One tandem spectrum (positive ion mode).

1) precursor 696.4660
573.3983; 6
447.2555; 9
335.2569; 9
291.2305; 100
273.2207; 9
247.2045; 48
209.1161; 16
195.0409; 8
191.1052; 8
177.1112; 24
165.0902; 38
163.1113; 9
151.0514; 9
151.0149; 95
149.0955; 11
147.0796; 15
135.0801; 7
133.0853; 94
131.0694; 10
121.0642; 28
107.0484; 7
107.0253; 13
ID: Ion formula probably C38H66NO10+. Elutes at 17.6 min.
Chance of each structure for C38H62O10 [M+NH4]+: 0.15 CCCCCCCCc1ccc(OCCOCCOCCOCCOCCOCCOCCOCCOCCOc2ccccc2)cc1 | 0.85 not listed
Peaks: 107.0484: C7H7O+ | 121.0642: C8H9O+ | 131.0694: C6H11O3+ | 135.0801: C9H11O+ | 147.0796: C10H11O+ | 149.0955: C10H13O+ | 163.1113: C11H15O+ | 165.0902: C10H13O2+ | 191.1052: C12H15O2+ | 209.1161: C12H17O3+ | 247.2045: C17H27O+ | 273.2207: C19H29O+ | 291.2305: C19H31O2+ | 335.2569: C21H35O3+ | 447.2555: C22H39O9+ | 573.3983: C31H57O9+

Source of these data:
Species: Homo sapiens
Instrument: LTQ Orbitrap Velos
Preparation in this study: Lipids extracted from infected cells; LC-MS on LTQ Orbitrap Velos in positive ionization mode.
Sample metadata: treatment: icSARS-CoV infection; material: cells; dose: MOI 5; method: lipidomics, positive ionization, LTQ Orbitrap Velos; strain: 2B4; time: 0 h post-infection
Dataset: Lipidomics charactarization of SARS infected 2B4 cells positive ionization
Tags: proteomics
